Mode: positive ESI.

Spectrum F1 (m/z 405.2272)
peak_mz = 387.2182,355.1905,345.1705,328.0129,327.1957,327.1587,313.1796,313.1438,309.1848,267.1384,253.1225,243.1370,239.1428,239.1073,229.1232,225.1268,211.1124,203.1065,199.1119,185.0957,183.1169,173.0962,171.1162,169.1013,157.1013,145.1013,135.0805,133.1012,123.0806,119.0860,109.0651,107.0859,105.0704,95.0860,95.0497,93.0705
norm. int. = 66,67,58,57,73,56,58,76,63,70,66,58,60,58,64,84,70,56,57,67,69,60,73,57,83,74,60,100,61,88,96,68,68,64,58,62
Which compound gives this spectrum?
Likely formula C23H32O6 ([M+H]+, ion C23H33O6+). (p = 0.83). RT 9.7 min.
Chance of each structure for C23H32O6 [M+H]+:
  C=C(C)C1C2C3(CCC(OCOC)C2(C)C(=O)O3)C2CCC3(O)C(=C)CC12C3O, p=0.04
  Methylneoquassin, COC1=CC(C)C2CC3OC(OC)CC4C(C)=C(OC)C(=O)C(C2(C)C1=O)C34C, p=0.04
  COC1=CC(C)C2CC3OC(=O)CC4(O)C(C)C5CCOC5C(C2(C)C1=O)C34C, p=0.04
  Atranone P, COC1=C(C(C)C)C2CC=C(C)C3OC(=O)CC3C(=O)C(C)CCC2(C)OC1=O, p=0.04
  none of these, p=0.84
Peaks:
  93.0705 = C7H9+
  95.0497 = C6H7O+
  95.0860 = C7H11+
  105.0704 = C8H9+
  107.0859 = C8H11+
  109.0651 = C7H9O+
  119.0860 = C9H11+
  123.0806 = C8H11O+
  133.1012 = C10H13+
  135.0805 = C9H11O+
  145.1013 = C11H13+
  157.1013 = C12H13+
  169.1013 = C13H13+
  171.1162 = C13H15+
  183.1169 = C14H15+
  185.0957 = C13H13O+
  199.1119 = C14H15O+
  203.1065 = C13H15O2+
  211.1124 = C15H15O+ loss of C8H18O5
  225.1268 = C16H17O+ loss of C7H16O5
  229.1232 = C15H17O2+ loss of C8H16O4
  239.1428 = C17H19O+ loss of C6H14O5
  309.1848 = C21H25O2+ loss of C2H8O4
  313.1796 = C20H25O3+ loss of C3H8O3
  327.1587 = C20H23O4+ loss of C3H10O2
  327.1957 = C21H27O3+ loss of C2H6O3
  345.1705 = C20H25O5+ loss of C3H8O
  355.1905 = C22H27O4+ loss of CH6O2
  387.2182 = C23H31O5+ loss of H2O

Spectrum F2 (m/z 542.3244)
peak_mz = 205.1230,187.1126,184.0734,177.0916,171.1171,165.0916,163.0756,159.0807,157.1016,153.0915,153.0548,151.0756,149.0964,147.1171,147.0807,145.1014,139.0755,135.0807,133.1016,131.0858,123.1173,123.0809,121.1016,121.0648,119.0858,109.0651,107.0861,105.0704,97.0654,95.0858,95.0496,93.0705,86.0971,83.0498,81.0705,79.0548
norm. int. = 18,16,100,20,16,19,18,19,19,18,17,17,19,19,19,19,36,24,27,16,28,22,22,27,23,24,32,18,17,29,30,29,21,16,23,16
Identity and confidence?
The ion is C28H49NO7P+. This scan alone may not settle the call. (p = 0.93). RT 9.7 min.
Peaks:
  79.0548 = C6H7+
  81.0705 = C6H9+
  83.0498 = C5H7O+
  86.0971 = C5H12N+
  93.0705 = C7H9+
  95.0496 = C6H7O+
  95.0858 = C7H11+
  97.0654 = C6H9O+
  105.0704 = C8H9+
  107.0861 = C8H11+
  109.0651 = C7H9O+
  119.0858 = C9H11+
  121.0648 = C8H9O+
  121.1016 = C9H13+
  123.0809 = C8H11O+
  123.1173 = C9H15+
  131.0858 = C10H11+
  133.1016 = C10H13+
  135.0807 = C9H11O+
  139.0755 = C8H11O2+
  145.1014 = C11H13+
  147.0807 = C10H11O+
  147.1171 = C11H15+
  149.0964 = C10H13O+
  151.0756 = C9H11O2+
  153.0548 = C8H9O3+
  153.0915 = C9H13O2+
  157.1016 = C12H13+
  159.0807 = C11H11O+
  163.0756 = C10H11O2+
  165.0916 = C10H13O2+
  171.1171 = C13H15+
  177.0916 = C11H13O2+
  184.0734 = C5H15NO4P+
  187.1126 = C13H15O+
  205.1230 = C13H17O2+

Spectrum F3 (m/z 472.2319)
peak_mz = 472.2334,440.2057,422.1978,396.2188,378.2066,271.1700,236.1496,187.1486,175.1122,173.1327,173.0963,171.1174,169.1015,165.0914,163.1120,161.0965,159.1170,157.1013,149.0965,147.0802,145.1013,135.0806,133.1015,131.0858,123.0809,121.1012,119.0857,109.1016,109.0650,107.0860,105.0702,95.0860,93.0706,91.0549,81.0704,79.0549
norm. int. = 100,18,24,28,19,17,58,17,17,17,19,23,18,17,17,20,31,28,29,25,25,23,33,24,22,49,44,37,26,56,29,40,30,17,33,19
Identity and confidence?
Ion formula probably C26H34NO7+. (p = 0.52). RT 10.1 min.
Peaks:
  79.0549 = C6H7+
  81.0704 = C6H9+
  91.0549 = C7H7+
  93.0706 = C7H9+
  95.0860 = C7H11+
  105.0702 = C8H9+
  107.0860 = C8H11+
  109.0650 = C7H9O+
  109.1016 = C8H13+
  119.0857 = C9H11+
  121.1012 = C9H13+
  123.0809 = C8H11O+
  131.0858 = C10H11+
  133.1015 = C10H13+
  135.0806 = C9H11O+
  145.1013 = C11H13+
  147.0802 = C10H11O+
  149.0965 = C10H13O+
  157.1013 = C12H13+
  159.1170 = C12H15+
  161.0965 = C11H13O+
  163.1120 = C11H15O+
  165.0914 = C10H13O2+
  169.1015 = C13H13+
  171.1174 = C13H15+
  173.1327 = C13H17+
  175.1122 = C12H15O+
  187.1486 = C14H19+
  236.1496 = C10H22NO5+
  271.1700 = C18H23O2+
  378.2066 = C24H28NO3+ loss of C2H6O4
  396.2188 = C24H30NO4+ loss of C2H4O3
  422.1978 = C25H28NO5+ loss of CH6O2
  472.2334 = C26H34NO7+ precursor

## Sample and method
Source given for the study: environmental samples
MS platform: Q Exactive
Preparation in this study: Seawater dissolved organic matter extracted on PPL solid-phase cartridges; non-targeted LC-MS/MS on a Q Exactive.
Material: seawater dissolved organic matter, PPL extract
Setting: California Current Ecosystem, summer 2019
Extract: PPL solid-phase extraction
Title: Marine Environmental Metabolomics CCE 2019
